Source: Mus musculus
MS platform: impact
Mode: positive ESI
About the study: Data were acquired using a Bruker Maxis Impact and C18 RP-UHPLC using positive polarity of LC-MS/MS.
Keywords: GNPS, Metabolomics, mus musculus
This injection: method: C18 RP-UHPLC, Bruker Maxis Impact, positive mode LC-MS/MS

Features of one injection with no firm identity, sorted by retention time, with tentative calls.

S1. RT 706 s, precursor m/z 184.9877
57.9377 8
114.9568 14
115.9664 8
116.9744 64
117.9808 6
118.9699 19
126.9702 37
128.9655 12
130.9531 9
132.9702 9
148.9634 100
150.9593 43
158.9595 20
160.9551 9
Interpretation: Reads as inorganic or metal-containing ion. Estimated probability 0.80.

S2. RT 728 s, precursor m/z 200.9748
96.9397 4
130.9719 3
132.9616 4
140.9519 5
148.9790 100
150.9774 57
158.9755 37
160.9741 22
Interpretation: Reads as inorganic or metal-containing ion. Estimated probability 0.80.

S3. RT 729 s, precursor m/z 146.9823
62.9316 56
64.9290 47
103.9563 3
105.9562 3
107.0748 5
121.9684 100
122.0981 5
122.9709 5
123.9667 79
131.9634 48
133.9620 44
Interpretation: Reads as inorganic or metal-containing ion. Estimated probability 0.80.

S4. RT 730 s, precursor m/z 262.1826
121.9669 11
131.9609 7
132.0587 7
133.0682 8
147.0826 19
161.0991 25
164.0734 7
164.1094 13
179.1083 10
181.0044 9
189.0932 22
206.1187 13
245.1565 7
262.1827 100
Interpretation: Losses from the precursor: NH3 to 245.1565, C4H8 to 206.1187. Candidate ion formulas, none certain: C13H28NO2S+ (score 0.70, explains 67%). The first would be C13H27NO2S as [M+H]+. Under C13H28NO2S+: fragments: 245.1565 C13H25O2S+, 189.0932 C9H17O2S+, 179.1083 C8H19O2S+, 164.1094 C7H18NOS+, 164.0734 C6H14NO2S+, 161.0991 C8H17OS+, 147.0826 C7H15OS+, 133.0682 C6H13OS+.

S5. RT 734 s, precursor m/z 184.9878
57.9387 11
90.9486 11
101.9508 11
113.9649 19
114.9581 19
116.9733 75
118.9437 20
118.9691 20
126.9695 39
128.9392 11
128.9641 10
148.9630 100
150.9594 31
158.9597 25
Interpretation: Reads as inorganic or metal-containing ion. Estimated probability 0.80.

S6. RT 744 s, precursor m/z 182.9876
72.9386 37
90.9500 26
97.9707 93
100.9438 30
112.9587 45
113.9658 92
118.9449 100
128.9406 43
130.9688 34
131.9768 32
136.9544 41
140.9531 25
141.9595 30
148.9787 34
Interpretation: Reads as inorganic or metal-containing ion. A better scan would help confirm this. Estimated probability 0.78.
